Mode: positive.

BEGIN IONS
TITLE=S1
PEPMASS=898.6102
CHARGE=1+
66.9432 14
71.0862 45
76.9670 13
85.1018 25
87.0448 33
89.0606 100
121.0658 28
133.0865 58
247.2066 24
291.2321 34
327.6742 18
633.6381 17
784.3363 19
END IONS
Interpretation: Tentatively CCCCCCCCCc1ccc(OCCOCCOCCOCCOCCOCCOCCOCCOCCOCCOCCOCCOCCOCCOCCO)cc1 or a related isomer (C45H84O16, [M+NH4]+). Class: Phenol ethers. Confidence 0.52. Retention time: 10.3 min. Energy setting: 30.
Candidates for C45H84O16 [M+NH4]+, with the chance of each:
CCCCCCCCCc1ccc(OCCOCCOCCOCCOCCOCCOCCOCCOCCOCCOCCOCCOCCOCCOCCO)cc1 38%
CCCCCCCCCc1ccccc1OCCOCCOCCOCCOCCOCCOCCOCCOCCOCCOCCOCCOCCOCCOCCO 6%
CCC(C)CCC(CC)c1ccc(OCCOCCOCCOCCOCCOCCOCCOCCOCCOCCOCCOCCOCCOCCOCCO)cc1 4%
CCCCCCC(C)(C)c1ccc(OCCOCCOCCOCCOCCOCCOCCOCCOCCOCCOCCOCCOCCOCCOCCO)cc1 4%
CCCCCC(C)(CC)c1ccc(OCCOCCOCCOCCOCCOCCOCCOCCOCCOCCOCCOCCOCCOCCOCCO)cc1 3%
not listed 45%
Assigned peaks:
291.2321 C19H31O2+
247.2066 C17H27O+
133.0865 C6H13O3+
121.0658 C8H9O+
89.0606 C4H9O2+
87.0448 C4H7O2+
85.1018 C6H13+
71.0862 C5H11+

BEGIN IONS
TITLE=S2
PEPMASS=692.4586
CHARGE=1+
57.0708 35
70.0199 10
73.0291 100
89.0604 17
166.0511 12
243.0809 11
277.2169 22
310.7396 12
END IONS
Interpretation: C35H66NO12+; most likely C35H62O12 as [M+NH4]+. No structure assigned. Class: Benzene and substituted derivatives. Confidence 0.85. Retention time: 9.4 min. Energy setting: 30.
Candidates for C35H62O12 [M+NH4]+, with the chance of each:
CC(C)(C)CC(C)(C)c1ccc(OCCOCCOCCOCCOCCOCCOCCOCCOCCOCCOC=O)cc1 (in silico) 15%
not listed 85%
Assigned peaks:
277.2169 C18H29O2+
243.0809 C18H11O+
166.0511 C8H8NO3+
89.0604 C4H9O2+
73.0291 C3H5O2+
57.0708 C4H9+

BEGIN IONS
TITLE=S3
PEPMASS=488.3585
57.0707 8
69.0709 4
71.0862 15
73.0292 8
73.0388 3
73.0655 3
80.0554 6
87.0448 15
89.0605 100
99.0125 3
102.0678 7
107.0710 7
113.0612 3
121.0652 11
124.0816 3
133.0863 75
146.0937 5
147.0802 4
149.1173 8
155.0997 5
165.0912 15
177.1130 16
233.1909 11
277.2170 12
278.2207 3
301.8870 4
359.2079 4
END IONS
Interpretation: [M+NH4]+ of C26H46O7; best candidate, uncertain: CC(C)(C)CC(C)(C)c1ccc(OCCOCCOCCOCCOCCOCCO)cc1. Class: Benzene and substituted derivatives. Confidence 0.61. Retention time: 9.3 min. Energy setting: 30.
Candidates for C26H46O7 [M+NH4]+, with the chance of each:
CC(C)(C)CC(C)(C)c1ccc(OCCOCCOCCOCCOCCOCCO)cc1 61%
not listed 39%
Assigned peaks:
359.2079 C18H31O7+
233.1909 C16H25O+
165.0912 C10H13O2+
149.1173 C7H17O3+
121.0652 C8H9O+
107.0710 C4H11O3+
87.0448 C4H7O2+
73.0292 C3H5O2+
71.0862 C5H11+
69.0709 C5H9+
57.0707 C4H9+

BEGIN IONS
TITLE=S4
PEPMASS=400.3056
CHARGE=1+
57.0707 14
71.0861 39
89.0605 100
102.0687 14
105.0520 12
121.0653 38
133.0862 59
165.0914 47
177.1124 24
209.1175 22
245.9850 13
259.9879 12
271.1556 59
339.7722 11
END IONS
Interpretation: Tentatively Triton X-45(n=4), CC(C)(C)CC(C)(C)c1ccc(OCCOCCOCCOCCO)cc1 or a related isomer (C22H38O5, [M+NH4]+). Class: Benzene and substituted derivatives. Confidence 0.52. Retention time: 9.5 min. Energy setting: 30.
Candidates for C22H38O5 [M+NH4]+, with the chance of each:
Triton X-45(n=4), CC(C)(C)CC(C)(C)c1ccc(OCCOCCOCCOCCO)cc1 40%
not listed 60%
Assigned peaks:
271.1556 C14H23O5+
209.1175 C12H17O3+
165.0914 C10H13O2+
121.0653 C8H9O+
71.0861 C5H11+
57.0707 C4H9+

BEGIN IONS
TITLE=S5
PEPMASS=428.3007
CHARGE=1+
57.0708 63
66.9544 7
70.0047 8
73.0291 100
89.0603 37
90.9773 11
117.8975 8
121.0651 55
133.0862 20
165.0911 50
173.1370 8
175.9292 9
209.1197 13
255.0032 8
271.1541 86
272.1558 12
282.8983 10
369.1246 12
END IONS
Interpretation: C23H42NO6+; most likely C23H38O6 as [M+NH4]+. No structure assigned. Confidence 0.87. Retention time: 10.2 min. Energy setting: 30.
Assigned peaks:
271.1541 C14H23O5+
209.1197 C15H15N+•
165.0911 C10H13O2+
121.0651 C8H9O+
73.0291 C3H5O2+
57.0708 C4H9+

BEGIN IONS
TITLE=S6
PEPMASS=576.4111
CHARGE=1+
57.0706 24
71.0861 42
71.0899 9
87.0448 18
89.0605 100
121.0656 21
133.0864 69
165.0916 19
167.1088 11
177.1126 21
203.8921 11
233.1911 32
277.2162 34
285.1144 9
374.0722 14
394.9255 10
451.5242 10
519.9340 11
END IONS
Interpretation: Tentatively Anapoe-X-114, CC(C)(C)CC(C)(C)c1ccc(OCCOCCOCCOCCOCCOCCOCCOCCO)cc1 or a related isomer (C30H54O9, [M+NH4]+). Confidence 0.51. Retention time: 9.2 min. Energy setting: 30.
Candidates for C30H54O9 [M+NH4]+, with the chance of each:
Anapoe-X-114, CC(C)(C)CC(C)(C)c1ccc(OCCOCCOCCOCCOCCOCCOCCOCCO)cc1 31%
CCCCCCCCc1ccc(OCCOCCOCCOCCOCCOCCOCCOCCO)cc1 11%
not listed 58%
Assigned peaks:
277.2162 C18H29O2+
233.1911 C16H25O+
177.1126 C8H17O4+
165.0916 C10H13O2+
133.0864 C6H13O3+
121.0656 C8H9O+
89.0605 C4H9O2+
87.0448 C4H7O2+
71.0861 C5H11+
57.0706 C4H9+

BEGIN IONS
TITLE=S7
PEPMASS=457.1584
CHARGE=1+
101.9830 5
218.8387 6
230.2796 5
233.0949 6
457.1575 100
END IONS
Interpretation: C21H26N2NaO8+; most likely C21H26N2O8 as [M+Na]+. No structure assigned. Class: Benzene and substituted derivatives. Another ion of the same compound would help confirm this. Confidence 0.84. Retention time: 9.2 min. Energy setting: 30.
Assigned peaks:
457.1575 precursor
233.0949 C15H14NaO+
101.9830 C2NO4+

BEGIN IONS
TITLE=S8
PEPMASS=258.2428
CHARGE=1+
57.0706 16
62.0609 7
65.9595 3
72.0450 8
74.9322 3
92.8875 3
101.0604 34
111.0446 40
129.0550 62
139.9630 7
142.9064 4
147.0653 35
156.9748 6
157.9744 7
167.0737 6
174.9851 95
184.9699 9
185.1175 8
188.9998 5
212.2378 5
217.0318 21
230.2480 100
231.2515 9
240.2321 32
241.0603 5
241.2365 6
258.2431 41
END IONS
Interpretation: C15H32NO2+; most likely C15H31NO2 as [M+H]+. No structure assigned. Retention time: 9.6 min. Energy setting: 30.

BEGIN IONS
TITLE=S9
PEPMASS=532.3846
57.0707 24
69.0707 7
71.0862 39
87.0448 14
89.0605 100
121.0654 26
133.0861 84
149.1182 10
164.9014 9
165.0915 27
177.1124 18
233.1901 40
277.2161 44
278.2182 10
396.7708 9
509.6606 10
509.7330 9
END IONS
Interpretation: Tentatively CC(C)(C)CC(C)(C)c1ccc(OCCOCCOCCOCCOCCOCCOCCO)cc1 or a related isomer (C28H50O8, [M+NH4]+). Class: Benzene and substituted derivatives. Confidence 0.53. Retention time: 9.3 min. Energy setting: 30.
Candidates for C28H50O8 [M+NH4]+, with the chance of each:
CC(C)(C)CC(C)(C)c1ccc(OCCOCCOCCOCCOCCOCCOCCO)cc1 45%
not listed 55%
Assigned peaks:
277.2161 C18H29O2+
233.1901 C16H25O+
165.0915 C10H13O2+
149.1182 C7H17O3+
121.0654 C8H9O+
87.0448 C4H7O2+
71.0862 C5H11+
69.0707 C5H9+
57.0707 C4H9+

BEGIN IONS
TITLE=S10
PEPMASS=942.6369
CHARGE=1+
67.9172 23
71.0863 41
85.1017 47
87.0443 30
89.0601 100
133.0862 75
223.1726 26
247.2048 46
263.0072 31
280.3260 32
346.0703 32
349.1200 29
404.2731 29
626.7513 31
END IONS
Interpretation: Unknown. Retention time: 10.3 min. Energy setting: 30.

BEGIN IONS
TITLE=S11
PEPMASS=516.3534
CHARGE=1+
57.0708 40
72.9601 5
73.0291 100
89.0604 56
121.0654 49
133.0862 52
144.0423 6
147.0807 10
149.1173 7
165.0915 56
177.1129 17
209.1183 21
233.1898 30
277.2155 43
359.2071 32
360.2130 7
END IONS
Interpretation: C27H50NO8+; most likely C27H46O8 as [M+NH4]+. No structure assigned. Confidence 0.84. Retention time: 9.9 min. Energy setting: 30.
Candidates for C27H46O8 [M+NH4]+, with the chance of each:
CC(C)(C)CC(C)(C)c1ccc(OCCOCCOCCOCCOCCOCCOC=O)cc1 (in silico) 16%
not listed 84%
Assigned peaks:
359.2071 C18H31O7+
233.1898 C16H25O+
209.1183 C12H17O3+
165.0915 C10H13O2+
149.1173 C7H17O3+
147.0807 C10H11O+
121.0654 C8H9O+
73.0291 C3H5O2+
57.0708 C4H9+

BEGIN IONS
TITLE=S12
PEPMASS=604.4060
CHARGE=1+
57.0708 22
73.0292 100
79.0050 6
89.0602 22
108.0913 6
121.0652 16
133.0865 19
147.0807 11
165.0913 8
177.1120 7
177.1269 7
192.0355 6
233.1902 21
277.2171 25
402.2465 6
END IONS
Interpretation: C31H58NO10+; most likely C31H54O10 as [M+NH4]+. No structure assigned. Confidence 0.76. Retention time: 9.6 min. Energy setting: 30.
Candidates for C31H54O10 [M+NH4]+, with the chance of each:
CC(C)(C)CC(C)(C)c1ccc(OCCOCCOCCOCCOCCOCCOCCOCCOC=O)cc1 (in silico) 17%
not listed 83%
Assigned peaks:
277.2171 C18H29O2+
233.1902 C16H25O+
177.1120 C8H17O4+
165.0913 C10H13O2+
147.0807 C10H11O+
133.0865 C6H13O3+
121.0652 C8H9O+
89.0602 C4H9O2+
73.0292 C3H5O2+
57.0708 C4H9+

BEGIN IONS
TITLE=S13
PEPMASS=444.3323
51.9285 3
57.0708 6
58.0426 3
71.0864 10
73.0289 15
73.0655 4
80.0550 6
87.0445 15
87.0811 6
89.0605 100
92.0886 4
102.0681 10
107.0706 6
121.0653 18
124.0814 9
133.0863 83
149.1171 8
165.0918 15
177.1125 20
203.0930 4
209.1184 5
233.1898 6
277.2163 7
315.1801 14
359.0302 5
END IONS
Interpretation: Best ion formula, uncertain: C24H46NO6+. Confidence 0.57. Retention time: 9.4 min. Energy setting: 30.
Assigned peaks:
233.1898 C16H25O+
209.1184 C12H17O3+
165.0918 C10H13O2+
149.1171 C7H17O3+
121.0653 C8H9O+
107.0706 C4H11O3+
87.0811 C5H11O+
87.0445 C4H7O2+
73.0289 C3H5O2+
71.0864 C5H11+
57.0708 C4H9+

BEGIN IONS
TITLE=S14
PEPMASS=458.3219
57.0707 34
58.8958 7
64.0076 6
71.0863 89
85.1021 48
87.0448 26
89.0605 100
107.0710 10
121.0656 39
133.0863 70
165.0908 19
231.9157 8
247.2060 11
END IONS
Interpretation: Likely multiply charged ion. Another ion of the same compound would help confirm this. Confidence 0.90. Retention time: 10.2 min. Energy setting: 30.

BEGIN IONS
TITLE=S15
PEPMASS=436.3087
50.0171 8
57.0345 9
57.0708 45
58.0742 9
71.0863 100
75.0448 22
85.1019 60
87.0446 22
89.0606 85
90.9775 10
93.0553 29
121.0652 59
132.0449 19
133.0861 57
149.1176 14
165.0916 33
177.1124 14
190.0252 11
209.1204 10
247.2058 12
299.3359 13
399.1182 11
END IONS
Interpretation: No annotation. Retention time: 10.3 min. Energy setting: 30.

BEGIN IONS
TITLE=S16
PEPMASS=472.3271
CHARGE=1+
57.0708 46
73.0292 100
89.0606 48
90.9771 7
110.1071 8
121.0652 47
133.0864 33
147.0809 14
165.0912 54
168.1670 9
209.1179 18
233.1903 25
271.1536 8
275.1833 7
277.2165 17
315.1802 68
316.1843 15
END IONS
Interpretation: C25H46NO7+; most likely C25H42O7 as [M+NH4]+. No structure assigned. Confidence 0.79. Retention time: 10.0 min. Energy setting: 30.
Candidates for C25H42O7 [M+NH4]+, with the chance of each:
CC(C)(C)CC(C)(C)c1ccc(OCCOCCOCCOCCOCCOC=O)cc1 (in silico) 17%
not listed 83%
Assigned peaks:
315.1802 C16H27O6+
277.2165 C18H29O2+
233.1903 C16H25O+
209.1179 C12H17O3+
165.0912 C10H13O2+
147.0809 C10H11O+
121.0652 C8H9O+
73.0292 C3H5O2+
57.0708 C4H9+

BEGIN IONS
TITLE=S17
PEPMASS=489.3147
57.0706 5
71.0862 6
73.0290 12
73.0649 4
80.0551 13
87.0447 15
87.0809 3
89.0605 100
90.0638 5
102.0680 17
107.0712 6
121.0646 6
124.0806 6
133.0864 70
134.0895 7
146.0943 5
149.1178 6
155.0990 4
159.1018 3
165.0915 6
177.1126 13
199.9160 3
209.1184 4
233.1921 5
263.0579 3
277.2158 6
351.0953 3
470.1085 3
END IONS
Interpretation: Unknown. Retention time: 9.5 min. Energy setting: 30.

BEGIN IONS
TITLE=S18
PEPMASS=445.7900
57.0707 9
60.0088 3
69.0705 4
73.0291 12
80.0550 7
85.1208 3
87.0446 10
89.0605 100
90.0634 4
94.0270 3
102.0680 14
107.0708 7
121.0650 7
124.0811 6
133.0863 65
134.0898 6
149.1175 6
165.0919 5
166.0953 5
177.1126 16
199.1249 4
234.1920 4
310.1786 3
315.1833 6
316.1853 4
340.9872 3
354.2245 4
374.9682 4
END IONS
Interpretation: No confident match or formula. The spectrum may be mixed. Retention time: 9.1 min. Energy setting: 30.

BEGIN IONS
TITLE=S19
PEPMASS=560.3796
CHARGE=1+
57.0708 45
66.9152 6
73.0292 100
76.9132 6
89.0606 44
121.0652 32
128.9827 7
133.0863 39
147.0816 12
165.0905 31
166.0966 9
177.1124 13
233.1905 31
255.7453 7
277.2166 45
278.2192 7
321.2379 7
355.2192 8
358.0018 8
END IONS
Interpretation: C29H54NO9+; most likely C29H50O9 as [M+NH4]+. No structure assigned. Class: Benzene and substituted derivatives. Confidence 0.82. Retention time: 9.8 min. Energy setting: 30.
Candidates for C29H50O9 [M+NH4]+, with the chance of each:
CC(C)(C)CC(C)(C)c1ccc(OCCOCCOCCOCCOCCOCCOCCOC=O)cc1 (in silico) 16%
not listed 84%
Assigned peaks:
277.2166 C18H29O2+
233.1905 C16H25O+
177.1124 C8H17O4+
165.0905 C10H13O2+
147.0816 C10H11O+
133.0863 C6H13O3+
128.9827 C4HO5+
121.0652 C8H9O+
89.0606 C4H9O2+
73.0292 C3H5O2+
57.0708 C4H9+

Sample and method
Organism listed for the study: Reticulitermes speratus
MS platform: Q Exactive
This injection: isolate: PKMC_MT548; organism: Reticulitermes speratus; sex: male; tissue: Primary king midgut content
